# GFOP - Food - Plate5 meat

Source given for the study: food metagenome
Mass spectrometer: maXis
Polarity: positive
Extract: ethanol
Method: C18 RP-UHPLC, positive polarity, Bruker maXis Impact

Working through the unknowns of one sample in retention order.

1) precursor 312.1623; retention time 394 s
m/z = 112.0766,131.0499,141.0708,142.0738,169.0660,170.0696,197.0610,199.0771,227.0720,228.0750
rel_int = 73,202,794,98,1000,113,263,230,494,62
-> Best ion formula, uncertain: C16H26NO3S+. Estimated probability 0.63.
Annotated peaks: 112.0766 C6H10NO+; 131.0499 C9H7O+; 141.0708 C11H9+; 169.0660 C12H9O+; 199.0771 C10H15O2S+; 227.0720 C11H15O3S+

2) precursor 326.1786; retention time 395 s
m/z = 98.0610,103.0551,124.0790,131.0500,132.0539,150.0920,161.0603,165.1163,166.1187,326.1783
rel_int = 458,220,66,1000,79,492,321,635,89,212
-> C20H24NO3+; most likely C20H23NO3 as [M+H]+. No structure assigned. A better scan would help confirm this. Estimated probability 0.75.
Candidates for C20H23NO3 [M+H]+, with the chance of each: 46% O=C(C=CC=CCCC=Cc1ccc2c(c1)OCO2)N1CCCC1; 54% not listed
Annotated peaks: 98.0610 C5H8NO+; 103.0551 C8H7+; 131.0500 C9H7O+; 150.0920 C9H12NO+; 161.0603 C10H9O2+; 326.1783 C20H24NO3+ (precursor)

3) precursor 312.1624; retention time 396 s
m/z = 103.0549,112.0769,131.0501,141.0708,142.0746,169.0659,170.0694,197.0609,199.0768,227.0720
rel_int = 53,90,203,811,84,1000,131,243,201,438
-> Best ion formula, uncertain: C16H26NO3S+. Estimated probability 0.63.
Annotated peaks: 103.0549 C8H7+; 112.0769 C6H10NO+; 131.0501 C9H7O+; 141.0708 C11H9+; 169.0659 C12H9O+; 227.0720 C11H15O3S+

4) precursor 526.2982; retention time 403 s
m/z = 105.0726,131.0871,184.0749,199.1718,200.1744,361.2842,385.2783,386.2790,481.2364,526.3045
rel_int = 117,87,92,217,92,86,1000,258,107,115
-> Best ion formula, uncertain: C27H45NO7P+. A better scan would help confirm this. Some main peaks are unassigned, so the spectrum may be mixed.

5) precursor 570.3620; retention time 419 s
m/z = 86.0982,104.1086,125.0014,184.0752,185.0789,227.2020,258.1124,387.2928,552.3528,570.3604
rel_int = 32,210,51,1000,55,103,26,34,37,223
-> Probably LPC 22:5, C30H52NO7P, as [M+H]+. Estimated probability 0.89.
Annotated peaks: 104.1086 C5H14NO+; 125.0014 C2H6O4P+; 227.2020 C14H27O2+; 570.3604 C30H53NO7P+ (precursor)

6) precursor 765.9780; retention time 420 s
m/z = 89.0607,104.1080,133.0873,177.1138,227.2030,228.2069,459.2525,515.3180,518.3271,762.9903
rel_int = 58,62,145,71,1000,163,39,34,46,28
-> By mass alone: 104.1080 C5H14NO+, 89.0607 C4H9O2+.

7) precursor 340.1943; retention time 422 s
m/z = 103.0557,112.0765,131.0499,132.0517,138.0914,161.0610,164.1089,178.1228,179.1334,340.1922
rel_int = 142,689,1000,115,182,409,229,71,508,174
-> Composition C21H26NO3+; not identified further. Class: Benzodioxoles. A better scan would help confirm this. Estimated probability 0.90.
Annotated peaks: 103.0557 C8H7+; 112.0765 C6H10NO+; 131.0499 C9H7O+; 138.0914 C8H12NO+; 161.0610 C10H9O2+; 178.1228 C11H16NO+; 340.1922 C21H26NO3+ (precursor)

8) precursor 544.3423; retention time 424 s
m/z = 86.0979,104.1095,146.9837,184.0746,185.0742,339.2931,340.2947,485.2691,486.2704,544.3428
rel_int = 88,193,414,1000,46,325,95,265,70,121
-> Tentatively the lipid LPC 20:4 (C28H50NO7P, [M+H]+). Estimated probability 0.67.
Annotated peaks: 86.0979 C5H12N+; 146.9837 C4H4O4P+; 485.2691 C25H42O7P+; 544.3428 C28H51NO7P+ (precursor)

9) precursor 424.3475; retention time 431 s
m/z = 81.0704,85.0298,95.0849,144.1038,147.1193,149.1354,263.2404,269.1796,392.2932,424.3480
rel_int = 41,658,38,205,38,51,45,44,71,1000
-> By mass alone: 85.0298 C4H5O2+, 81.0704 C6H9+.

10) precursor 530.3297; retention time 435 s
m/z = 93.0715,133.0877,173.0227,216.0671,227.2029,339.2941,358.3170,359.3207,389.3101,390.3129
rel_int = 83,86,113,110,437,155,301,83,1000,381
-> Composition C27H49NO7P+; not identified further. A better scan would help confirm this.

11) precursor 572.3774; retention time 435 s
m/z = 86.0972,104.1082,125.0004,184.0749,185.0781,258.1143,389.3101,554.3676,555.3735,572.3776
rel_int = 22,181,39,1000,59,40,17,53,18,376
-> Tentatively the lipid LPC 22:4 (C30H54NO7P, [M+H]+). Estimated probability 0.53.
Annotated peaks: 104.1082 C5H14NO+; 572.3776 C30H55NO7P+ (precursor)

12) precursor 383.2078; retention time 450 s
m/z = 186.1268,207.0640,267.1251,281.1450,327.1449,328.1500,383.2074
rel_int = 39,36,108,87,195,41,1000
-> [M+Na]+ of C18H32O7; best candidate, uncertain: Tributyl citrate, CCCCOC(=O)CC(O)(CC(=O)OCCCC)C(=O)OCCCC. A better scan would help confirm this. Estimated probability 0.59.
Candidates for C18H32O7 [M+Na]+, with the chance of each: 59% Tributyl citrate, CCCCOC(=O)CC(O)(CC(=O)OCCCC)C(=O)OCCCC; 4% tris(2-methylpropyl) 2-hydroxypropane-1,2,3-tricarboxylate, CC(C)COC(=O)CC(O)(CC(=O)OCC(C)C)C(=O)OCC(C)C; 37% not listed
Annotated peaks: 327.1449 C14H24NaO7+; 383.2074 C18H32NaO7+ (precursor)

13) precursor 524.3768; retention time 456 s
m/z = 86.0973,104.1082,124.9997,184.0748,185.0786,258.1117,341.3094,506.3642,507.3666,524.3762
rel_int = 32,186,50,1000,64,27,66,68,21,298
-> Best ion formula, uncertain: C26H55NO7P+. A better scan would help confirm this. Estimated probability 0.74.
Annotated peaks: 104.1082 C5H14NO+; 124.9997 C2H6O4P+; 506.3642 C26H53NO6P+; 524.3762 C26H55NO7P+ (precursor)

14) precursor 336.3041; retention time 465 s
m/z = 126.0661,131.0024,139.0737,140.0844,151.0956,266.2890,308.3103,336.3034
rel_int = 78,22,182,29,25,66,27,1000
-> C20H38N3O+; most likely C20H37N3O as [M+H]+. No structure assigned. A better scan would help confirm this. Estimated probability 0.71.
Annotated peaks: 126.0661 C5H8N3O+; 336.3034 C20H38N3O+ (precursor)

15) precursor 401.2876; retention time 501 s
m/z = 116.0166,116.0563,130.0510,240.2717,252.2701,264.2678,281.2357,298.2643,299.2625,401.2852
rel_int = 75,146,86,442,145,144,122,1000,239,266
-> C21H41N2O3S+; most likely C21H40N2O3S as [M+H]+. No structure assigned. Class: Carboxylic acids and derivatives. Estimated probability 0.82.
Candidates for C21H40N2O3S [M+H]+, with the chance of each: 18% CCCCCCCCCCCCCCCC1NC(C(=O)NCC(=O)O)CS1 (in silico); 82% not listed
Annotated peaks: 116.0166 C4H6NOS+; 130.0510 C5H8NO3+; 252.2701 C17H34N+; 264.2678 C18H34N+; 401.2852 C21H41N2O3S+ (precursor)

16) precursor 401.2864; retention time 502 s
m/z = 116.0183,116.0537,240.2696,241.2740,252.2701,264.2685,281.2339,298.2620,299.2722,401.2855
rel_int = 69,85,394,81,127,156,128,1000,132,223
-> C21H41N2O3S+; most likely C21H40N2O3S as [M+H]+. No structure assigned. Class: Carboxylic acids and derivatives. Estimated probability 0.80.
Candidates for C21H40N2O3S [M+H]+, with the chance of each: 18% CCCCCCCCCCCCCCCC1NC(C(=O)NCC(=O)O)CS1 (in silico); 82% not listed
Annotated peaks: 116.0537 C5H10NS+; 240.2696 C16H34N+; 252.2701 C17H34N+; 264.2685 C18H34N+; 299.2722 C17H35N2O2+; 401.2855 C21H41N2O3S+ (precursor)

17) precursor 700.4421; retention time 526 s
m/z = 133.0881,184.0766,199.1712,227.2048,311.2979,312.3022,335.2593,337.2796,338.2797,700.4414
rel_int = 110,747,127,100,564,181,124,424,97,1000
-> Formula candidates: C40H62NO9+ (88% of fragment height).

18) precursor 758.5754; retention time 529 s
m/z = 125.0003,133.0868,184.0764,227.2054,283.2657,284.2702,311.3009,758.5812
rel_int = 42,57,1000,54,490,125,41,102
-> Best ion formula, uncertain: C42H81NO8P+. Estimated probability 0.66.
Annotated peaks: 125.0003 C2H6O4P+; 184.0764 C12H10NO+; 283.2657 C18H35O2+

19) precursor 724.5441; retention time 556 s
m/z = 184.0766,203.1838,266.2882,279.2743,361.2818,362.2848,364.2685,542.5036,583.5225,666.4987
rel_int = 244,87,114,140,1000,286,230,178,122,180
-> Losses from the precursor: C2H8NO4P to 583.5225.

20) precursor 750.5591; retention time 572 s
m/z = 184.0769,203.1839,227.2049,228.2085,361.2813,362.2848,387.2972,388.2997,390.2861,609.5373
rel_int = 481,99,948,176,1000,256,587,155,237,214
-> Losses from the precursor: C2H8NO4P to 609.5373.

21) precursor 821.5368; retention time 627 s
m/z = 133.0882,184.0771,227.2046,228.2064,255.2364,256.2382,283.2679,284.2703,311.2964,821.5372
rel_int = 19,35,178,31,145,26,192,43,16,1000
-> Best ion formula, uncertain: C44H79NaO10P+. Another ion of the same compound would help confirm this.

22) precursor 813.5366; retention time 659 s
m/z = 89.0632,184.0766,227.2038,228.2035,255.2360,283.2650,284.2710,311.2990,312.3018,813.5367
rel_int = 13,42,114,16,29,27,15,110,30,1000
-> No annotation.

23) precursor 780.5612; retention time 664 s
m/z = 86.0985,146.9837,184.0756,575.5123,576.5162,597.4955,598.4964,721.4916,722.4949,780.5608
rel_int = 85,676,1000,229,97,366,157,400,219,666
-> Tentatively the lipid PC 36:5 (C44H78NO8P, [M+H]+). Estimated probability 0.58.
Annotated peaks: 146.9837 C4H4O4P+; 184.0756 C12H10NO+; 780.5608 C44H79NO8P+ (precursor)

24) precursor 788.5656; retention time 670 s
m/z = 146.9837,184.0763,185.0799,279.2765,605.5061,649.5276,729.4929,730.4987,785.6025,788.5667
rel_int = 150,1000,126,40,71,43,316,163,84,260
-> Best ion formula, uncertain: C44H80NNaO7P+. Class: Glycerophospholipids. Estimated probability 0.58.
Annotated peaks: 146.9837 C4H4O4P+; 184.0763 C12H10NO+; 788.5667 C44H80NNaO7P+ (precursor)

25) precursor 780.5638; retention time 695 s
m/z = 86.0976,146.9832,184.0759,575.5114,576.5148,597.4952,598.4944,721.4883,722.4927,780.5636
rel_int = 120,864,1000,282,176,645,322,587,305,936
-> Losses from the precursor: C3H9N to 721.4883. By mass alone: 86.0976 C5H12N+.

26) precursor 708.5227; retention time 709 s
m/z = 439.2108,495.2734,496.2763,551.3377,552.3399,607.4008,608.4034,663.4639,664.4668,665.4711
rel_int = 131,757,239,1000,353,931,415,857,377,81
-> Losses from the precursor: C2H7N to 663.4639. Formula candidates: C37H75NO9P+ (89% of fragment height).

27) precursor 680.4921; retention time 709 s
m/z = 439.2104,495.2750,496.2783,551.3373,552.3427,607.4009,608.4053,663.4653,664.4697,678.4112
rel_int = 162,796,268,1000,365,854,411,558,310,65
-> Losses from the precursor: NH3 to 663.4653. Formula candidates: C42H66NO6+ (91% of fragment height).

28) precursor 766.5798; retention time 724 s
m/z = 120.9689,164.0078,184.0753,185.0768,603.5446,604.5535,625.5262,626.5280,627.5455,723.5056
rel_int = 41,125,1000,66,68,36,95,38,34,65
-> Best ion formula, uncertain: C44H81NO7P+. Class: Glycerophospholipids. Estimated probability 0.85.
Annotated peaks: 120.9689 C2H2O4P+; 603.5446 C36H76O4P+

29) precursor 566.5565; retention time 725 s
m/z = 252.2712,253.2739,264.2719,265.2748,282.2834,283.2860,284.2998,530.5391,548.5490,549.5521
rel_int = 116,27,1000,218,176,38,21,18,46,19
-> Best ion formula, uncertain: C36H72NO3+. Another ion of the same compound would help confirm this. Some main peaks are unassigned, so the spectrum may be mixed.

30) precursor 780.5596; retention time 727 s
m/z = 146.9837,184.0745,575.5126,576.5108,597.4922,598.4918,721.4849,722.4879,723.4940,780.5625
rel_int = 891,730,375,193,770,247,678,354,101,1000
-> Tentatively the lipid PC 36:5 (C44H78NO8P, [M+H]+). Estimated probability 0.58.
Annotated peaks: 146.9837 C4H4O4P+; 597.4922 C39H65O4+; 598.4918 C35H69NO4P+; 721.4849 C41H70O8P+; 780.5625 C44H79NO8P+ (precursor)
